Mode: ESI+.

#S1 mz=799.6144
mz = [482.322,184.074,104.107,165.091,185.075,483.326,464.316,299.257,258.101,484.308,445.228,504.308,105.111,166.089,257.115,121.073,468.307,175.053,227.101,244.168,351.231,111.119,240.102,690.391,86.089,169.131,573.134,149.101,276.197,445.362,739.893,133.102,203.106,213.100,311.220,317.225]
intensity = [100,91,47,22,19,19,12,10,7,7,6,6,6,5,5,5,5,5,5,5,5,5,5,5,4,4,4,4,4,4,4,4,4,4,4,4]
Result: Small ions: 165.091 C10H13O2+, 104.107 C5H14NO+. Possible markers: 104.107 (choline). Formula: undetermined. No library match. It comes off at 198 s.

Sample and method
Sample origin: Mus musculus
Acquired on: impact
This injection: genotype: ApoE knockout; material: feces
Title: ApoE-Knockout Mice Hypoxia Antibiotics
Accession: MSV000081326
